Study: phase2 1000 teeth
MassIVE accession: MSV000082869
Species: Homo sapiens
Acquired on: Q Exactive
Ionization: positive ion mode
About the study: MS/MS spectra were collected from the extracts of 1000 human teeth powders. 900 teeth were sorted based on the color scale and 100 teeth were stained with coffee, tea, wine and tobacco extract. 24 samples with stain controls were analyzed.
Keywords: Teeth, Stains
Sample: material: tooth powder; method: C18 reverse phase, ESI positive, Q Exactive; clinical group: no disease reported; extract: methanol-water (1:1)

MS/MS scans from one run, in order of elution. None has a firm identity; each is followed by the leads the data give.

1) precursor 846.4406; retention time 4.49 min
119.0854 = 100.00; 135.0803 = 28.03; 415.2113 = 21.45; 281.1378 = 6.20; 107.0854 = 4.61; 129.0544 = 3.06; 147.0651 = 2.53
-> Tentatively Dimethyldibenzylidene sorbitol, Cc1ccc(C2OC3COC(c4ccc(C)c(C)c4)OC3C(C(O)CO)O2)cc1C or a related isomer (C24H30O6, [2M+NH4]+). This ion alone may not settle the call.
Peaks: 107.0854: C8H11+; 119.0854: C9H11+; 135.0803: C9H11O+; 281.1378: C15H21O5+; 415.2113: C24H31O6+

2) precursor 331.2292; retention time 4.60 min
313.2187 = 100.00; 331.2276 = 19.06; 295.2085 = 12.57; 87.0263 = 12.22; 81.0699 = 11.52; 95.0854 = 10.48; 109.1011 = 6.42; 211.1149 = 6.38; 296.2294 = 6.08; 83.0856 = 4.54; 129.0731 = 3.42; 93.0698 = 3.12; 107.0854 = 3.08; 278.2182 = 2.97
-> Ion C18H35O3S+, likely [M+H]+ of C18H34O3S; structure open.
Peaks: 81.0699: C6H9+; 83.0856: C6H11+; 87.0263: C4H7S+; 95.0854: C7H11+; 109.1011: C8H13+; 295.2085: C18H31OS+ (2 H2O lost); 313.2187: C18H33O2S+ (H2O lost); 331.2276: C18H35O3S+ (precursor)
Ranked candidates for C18H34O3S [M+H]+: O=C(O)CCCCCCCC1CCC(CCCCCCO)S1 (in silico) 0.07; 8-[3-[(2R)-2-hydroxyoctyl]thiiran-2-yl]octanoic acid, CCCCCCC(O)CC1SC1CCCCCCCC(=O)O 0.04; other 0.89

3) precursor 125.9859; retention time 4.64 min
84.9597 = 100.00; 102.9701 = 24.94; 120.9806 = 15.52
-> Probably not a sample metabolite as such: calcium adduct ion, CaC3H4NO2+.

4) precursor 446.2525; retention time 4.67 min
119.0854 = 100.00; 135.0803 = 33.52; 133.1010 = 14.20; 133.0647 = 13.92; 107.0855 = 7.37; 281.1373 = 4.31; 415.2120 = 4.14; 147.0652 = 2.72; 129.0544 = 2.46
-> Ion C25H36NO6+, likely [M+NH4]+ of C25H32O6; structure open.
Peaks: 107.0855: C8H11+; 119.0854: C9H11+; 133.0647: C9H9O+; 133.1010: C10H13+; 135.0803: C9H11O+; 281.1373: C15H21O5+; 415.2120: C24H31O6+ (CH5N lost)
Ranked candidates for C25H32O6 [M+NH4]+: Cc1ccc(C2OC(C(O)CO)C3OC(c4ccc(C)c(C)c4)OC(C)C3O2)cc1C 0.13; Cc1ccc(C2OC3COC(c4ccc(C(C)C)cc4)OC3C(C(O)CO)O2)cc1C 0.09; Cc1ccc(C2OCC3OC(c4ccc(C(C)C)cc4)OC(C(O)CO)C3O2)cc1C 0.05; other 0.73

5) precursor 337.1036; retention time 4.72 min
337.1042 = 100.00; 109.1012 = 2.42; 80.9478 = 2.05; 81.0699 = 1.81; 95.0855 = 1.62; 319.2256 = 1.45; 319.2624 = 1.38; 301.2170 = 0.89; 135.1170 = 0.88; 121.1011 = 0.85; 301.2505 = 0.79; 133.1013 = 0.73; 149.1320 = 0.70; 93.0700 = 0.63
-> Ion C18H18NaO5+, likely [M+Na]+ of C18H18O5; structure open.
Peaks: 81.0699: C6H9+; 93.0700: C7H9+; 95.0855: C7H11+; 109.1012: C8H13+; 121.1011: C9H13+; 133.1013: C10H13+; 135.1170: C10H15+; 337.1042: C18H18NaO5+ (precursor)

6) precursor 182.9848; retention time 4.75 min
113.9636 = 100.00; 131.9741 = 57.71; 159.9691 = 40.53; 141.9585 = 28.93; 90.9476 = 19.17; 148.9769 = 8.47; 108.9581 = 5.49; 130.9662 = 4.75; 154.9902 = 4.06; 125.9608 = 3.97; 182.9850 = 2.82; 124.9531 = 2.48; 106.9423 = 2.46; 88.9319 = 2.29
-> Probably not a sample metabolite as such: iron adduct ion, FeC5H7N2O2+.

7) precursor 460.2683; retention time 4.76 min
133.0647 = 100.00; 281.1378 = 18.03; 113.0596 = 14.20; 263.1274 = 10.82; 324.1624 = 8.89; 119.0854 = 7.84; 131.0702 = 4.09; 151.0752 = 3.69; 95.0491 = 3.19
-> Ion formula probably C26H38NO6+.
Peaks: 113.0596: C6H9O2+; 119.0854: C9H11+; 131.0702: C6H11O3+; 133.0647: C9H9O+; 263.1274: C15H19O4+; 281.1378: C15H21O5+

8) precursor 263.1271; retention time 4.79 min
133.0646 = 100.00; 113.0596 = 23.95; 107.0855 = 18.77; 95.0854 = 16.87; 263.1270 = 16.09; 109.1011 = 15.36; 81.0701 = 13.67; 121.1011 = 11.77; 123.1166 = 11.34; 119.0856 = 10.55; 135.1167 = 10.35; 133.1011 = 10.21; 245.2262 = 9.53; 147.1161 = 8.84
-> Composition C15H19O4+; not identified further. A better scan would help confirm this.
Peaks: 81.0701: C6H9+; 95.0854: C7H11+; 107.0855: C8H11+; 109.1011: C8H13+; 113.0596: C6H9O2+; 119.0856: C9H11+; 121.1011: C9H13+; 123.1166: C9H15+; 133.0646: C9H9O+; 133.1011: C10H13+; 135.1167: C10H15+; 147.1161: C11H15+; 263.1270: C15H19O4+ (precursor)

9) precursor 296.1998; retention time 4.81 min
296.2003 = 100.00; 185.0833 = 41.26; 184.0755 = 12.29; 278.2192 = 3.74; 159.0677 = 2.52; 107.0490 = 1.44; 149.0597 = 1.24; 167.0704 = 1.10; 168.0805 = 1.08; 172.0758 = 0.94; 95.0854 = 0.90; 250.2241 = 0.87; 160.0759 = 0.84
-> Ion formula probably C20H26NO+. A better scan would help confirm this.
Peaks: 184.0755: C12H10NO+; 185.0833: C12H11NO+•; 296.2003: C20H26NO+ (precursor)

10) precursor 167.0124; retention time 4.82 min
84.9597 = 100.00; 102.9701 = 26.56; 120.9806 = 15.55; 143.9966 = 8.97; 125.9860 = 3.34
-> Reads as inorganic or metal-containing ion.

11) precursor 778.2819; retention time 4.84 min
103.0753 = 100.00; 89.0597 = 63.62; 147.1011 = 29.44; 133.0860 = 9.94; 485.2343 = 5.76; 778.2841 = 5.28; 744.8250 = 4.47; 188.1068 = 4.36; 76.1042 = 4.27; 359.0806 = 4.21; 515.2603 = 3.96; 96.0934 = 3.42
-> Small ions: 133.0860 C6H13O3+, 103.0753 C5H11O2+, 89.0597 C4H9O2+. Commonly read as 89.0597 (polyethylene glycol unit), though other structures fit. Formula: undetermined. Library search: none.

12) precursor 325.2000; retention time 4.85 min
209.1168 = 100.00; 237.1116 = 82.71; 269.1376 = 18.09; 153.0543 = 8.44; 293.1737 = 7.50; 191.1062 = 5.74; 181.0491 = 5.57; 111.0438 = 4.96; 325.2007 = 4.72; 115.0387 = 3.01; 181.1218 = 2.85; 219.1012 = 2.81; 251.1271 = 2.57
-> Ion C18H29O5+, likely [M+H]+ of C18H28O5; structure open.
Peaks: 111.0438: C6H7O2+; 153.0543: C8H9O3+; 181.0491: C9H9O4+; 191.1062: C12H15O2+; 209.1168: C12H17O3+; 237.1116: C13H17O4+ (C5H12O lost); 269.1376: C14H21O5+ (C4H8 lost); 293.1737: C17H25O4+ (CH4O lost); 325.2007: C18H29O5+ (precursor)

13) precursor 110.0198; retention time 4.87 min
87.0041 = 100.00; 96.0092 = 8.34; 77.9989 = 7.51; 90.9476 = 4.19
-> Probably not a sample metabolite as such: magnesium adduct ion, MgC2H4N3O+.

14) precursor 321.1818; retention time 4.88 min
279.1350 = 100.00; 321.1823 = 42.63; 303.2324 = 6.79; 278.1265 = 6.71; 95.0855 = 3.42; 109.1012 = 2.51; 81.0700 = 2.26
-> Ion C18H21N6+, likely [M+H]+ of C18H20N6; structure open. A better scan would help confirm this.
Peaks: 279.1350: C15H15N6+ (C3H6 lost); 321.1823: C18H21N6+ (precursor)

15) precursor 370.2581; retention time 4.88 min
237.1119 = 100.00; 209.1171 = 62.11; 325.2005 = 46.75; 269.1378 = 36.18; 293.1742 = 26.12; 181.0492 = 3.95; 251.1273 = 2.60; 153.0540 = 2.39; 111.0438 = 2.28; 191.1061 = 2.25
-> Ion formula probably C20H36NO5+.
Peaks: 209.1171: C12H17O3+; 269.1378: C14H21O5+; 293.1742: C17H25O4+ (C3H11NO lost); 325.2005: C18H29O5+ (C2H7N lost)

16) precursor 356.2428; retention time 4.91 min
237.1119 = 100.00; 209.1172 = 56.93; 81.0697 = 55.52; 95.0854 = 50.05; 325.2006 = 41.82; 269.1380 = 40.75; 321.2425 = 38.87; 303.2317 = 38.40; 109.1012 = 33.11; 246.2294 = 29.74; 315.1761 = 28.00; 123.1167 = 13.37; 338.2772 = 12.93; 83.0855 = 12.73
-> Ion C19H34NO5+, likely [M+NH4]+ of C19H30O5; structure open.
Peaks: 81.0697: C6H9+; 83.0855: C6H11+; 95.0854: C7H11+; 109.1012: C8H13+; 123.1167: C9H15+; 209.1172: C12H17O3+; 269.1380: C14H21O5+ (C5H13N lost); 325.2006: C18H29O5+ (CH5N lost)

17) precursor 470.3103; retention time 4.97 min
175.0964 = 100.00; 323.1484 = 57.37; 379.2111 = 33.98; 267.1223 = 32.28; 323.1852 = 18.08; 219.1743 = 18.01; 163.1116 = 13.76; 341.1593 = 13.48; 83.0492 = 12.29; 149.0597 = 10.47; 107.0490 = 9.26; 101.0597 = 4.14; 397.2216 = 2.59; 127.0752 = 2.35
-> Ion C25H44NO7+, likely [M+NH4]+ of C25H40O7; structure open.
Peaks: 83.0492: C5H7O+; 101.0597: C5H9O2+; 107.0490: C7H7O+; 149.0597: C9H9O2+; 163.1116: C11H15O+; 175.0964: C8H15O4+; 219.1743: C15H23O+; 267.1223: C14H19O5+; 323.1852: C18H27O5+; 341.1593: C17H25O7+
Ranked candidates for C25H40O7 [M+NH4]+: CCC(=O)OCC(CO)(CO)COC(=O)CCc1cc(C(C)(C)C)c(O)c(C(C)(C)C)c1 (in silico) 0.20; other 0.80

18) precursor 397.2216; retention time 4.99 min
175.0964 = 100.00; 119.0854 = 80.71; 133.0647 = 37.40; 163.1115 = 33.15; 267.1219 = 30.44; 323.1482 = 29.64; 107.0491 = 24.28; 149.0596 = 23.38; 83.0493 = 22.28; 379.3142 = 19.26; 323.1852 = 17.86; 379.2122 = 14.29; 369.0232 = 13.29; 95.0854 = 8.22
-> Ion formula probably C21H33O7+.
Peaks: 83.0493: C5H7O+; 95.0854: C7H11+; 107.0491: C7H7O+; 119.0854: C9H11+; 133.0647: C9H9O+; 149.0596: C9H9O2+; 163.1115: C11H15O+; 175.0964: C8H15O4+; 267.1219: C14H19O5+; 323.1482: C17H23O6+ (C4H10O lost); 323.1852: C18H27O5+ (C3H6O2 lost); 379.2122: C21H31O6+ (H2O lost)

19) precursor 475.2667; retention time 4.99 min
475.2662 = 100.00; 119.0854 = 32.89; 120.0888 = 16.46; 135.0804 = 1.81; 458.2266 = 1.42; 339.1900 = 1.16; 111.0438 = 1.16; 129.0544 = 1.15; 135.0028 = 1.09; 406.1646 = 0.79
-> Ion C25H40NaO7+, likely [M+Na]+ of C25H40O7; structure open. This ion alone may not settle the call.
Peaks: 119.0854: C9H11+; 135.0804: C9H11O+; 475.2662: C25H40NaO7+ (precursor)

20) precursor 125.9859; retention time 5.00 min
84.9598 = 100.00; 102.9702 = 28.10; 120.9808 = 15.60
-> Probably not a sample metabolite as such: calcium adduct ion, CaC3H4NO2+.

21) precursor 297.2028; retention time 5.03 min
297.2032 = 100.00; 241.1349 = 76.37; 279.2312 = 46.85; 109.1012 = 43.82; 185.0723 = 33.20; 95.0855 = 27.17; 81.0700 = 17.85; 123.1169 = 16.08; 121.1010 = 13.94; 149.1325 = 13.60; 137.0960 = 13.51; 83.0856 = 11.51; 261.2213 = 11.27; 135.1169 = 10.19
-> Small ions: 95.0855 C7H11+, 83.0856 C6H11+, 81.0700 C6H9+. Formula: undetermined. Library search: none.

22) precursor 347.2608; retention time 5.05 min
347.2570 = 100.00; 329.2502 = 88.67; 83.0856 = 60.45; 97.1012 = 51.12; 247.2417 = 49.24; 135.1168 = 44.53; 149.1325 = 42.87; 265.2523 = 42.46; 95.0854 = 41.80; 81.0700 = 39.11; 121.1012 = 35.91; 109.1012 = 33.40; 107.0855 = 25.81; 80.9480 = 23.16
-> Neutral losses: H2O to 329.2502. Candidate ion formulas, none certain: C19H39O3S+ (score 0.67, explains 96%). If right, neutral C19H38O3S, [M+H]+. Under C19H39O3S+: fragments: 329.2502 C19H37O2S+, 265.2523 C18H33O+, 247.2417 C18H31+, 149.1325 C11H17+, 135.1168 C10H15+, 121.1012 C9H13+, 109.1012 C8H13+, 107.0855 C8H11+, 97.1012 C7H13+, 95.0854 C7H11+, 83.0856 C6H11+, 81.0700 C6H9+. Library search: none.

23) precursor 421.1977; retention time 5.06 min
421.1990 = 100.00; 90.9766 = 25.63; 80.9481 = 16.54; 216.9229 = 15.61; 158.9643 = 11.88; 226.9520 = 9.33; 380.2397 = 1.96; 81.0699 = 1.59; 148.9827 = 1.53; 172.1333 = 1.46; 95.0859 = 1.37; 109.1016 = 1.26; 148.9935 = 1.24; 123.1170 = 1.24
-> Composition C24H30NaO5+; not identified further. This ion alone may not settle the call.

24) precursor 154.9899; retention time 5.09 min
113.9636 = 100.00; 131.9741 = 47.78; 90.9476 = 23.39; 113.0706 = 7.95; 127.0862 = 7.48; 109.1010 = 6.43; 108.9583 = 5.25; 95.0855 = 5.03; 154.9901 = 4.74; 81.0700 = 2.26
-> Reads as inorganic or metal-containing ion.

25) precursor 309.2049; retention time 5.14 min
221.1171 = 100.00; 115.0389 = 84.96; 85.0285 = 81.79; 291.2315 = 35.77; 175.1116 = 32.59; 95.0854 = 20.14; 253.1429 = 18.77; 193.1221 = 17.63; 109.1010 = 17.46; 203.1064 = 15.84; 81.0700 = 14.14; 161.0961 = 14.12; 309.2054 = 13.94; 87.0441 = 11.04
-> Ion C18H29O4+, likely [M+H]+ of C18H28O4; structure open.
Peaks: 81.0700: C6H9+; 85.0285: C4H5O2+; 87.0441: C4H7O2+; 95.0854: C7H11+; 109.1010: C8H13+; 115.0389: C5H7O3+; 161.0961: C11H13O+; 175.1116: C12H15O+; 193.1221: C12H17O2+; 221.1171: C13H17O3+ (C5H12O lost); 253.1429: C14H21O4+ (C4H8 lost); 309.2054: C18H29O4+ (precursor)

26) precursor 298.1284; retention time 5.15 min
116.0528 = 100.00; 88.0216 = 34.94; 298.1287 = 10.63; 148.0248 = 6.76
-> Ion formula probably C15H24NOS2+.
Peaks: 88.0216: C3H6NS+; 116.0528: C5H10NS+; 148.0248: C5H10NS2+; 298.1287: C15H24NOS2+ (precursor)

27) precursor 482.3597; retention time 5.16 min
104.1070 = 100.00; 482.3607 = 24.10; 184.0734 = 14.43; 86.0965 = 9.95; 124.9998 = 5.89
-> Likely the lipid LPC O-16:0 (C24H52NO6P, [M+H]+).
Peaks: 86.0965: C5H12N+; 104.1070: C5H14NO+; 124.9998: C2H6O4P+; 184.0734: C5H15NO4P+; 482.3607: C24H53NO6P+ (precursor)

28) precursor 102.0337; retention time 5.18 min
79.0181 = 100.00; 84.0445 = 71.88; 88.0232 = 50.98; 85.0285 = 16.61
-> Formula: undetermined. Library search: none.

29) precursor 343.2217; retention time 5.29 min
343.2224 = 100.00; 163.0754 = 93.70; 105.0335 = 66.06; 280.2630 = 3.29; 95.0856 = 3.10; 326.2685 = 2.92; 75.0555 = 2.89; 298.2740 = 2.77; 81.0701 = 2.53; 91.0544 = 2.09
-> Tentatively Grindelic acid, CC1=CCC2C(C)(C)CCCC2(C)C12CCC(C)(CC(=O)O)O2 or a related isomer (C20H32O3, [M+Na]+). A better scan would help confirm this.
Peaks: 105.0335: C7H5O+; 163.0754: C10H11O2+; 343.2224: C20H32NaO3+ (precursor)
Ranked candidates for C20H32O3 [M+Na]+: Grindelic acid, CC1=CCC2C(C)(C)CCCC2(C)C12CCC(C)(CC(=O)O)O2 0.36; other 0.64
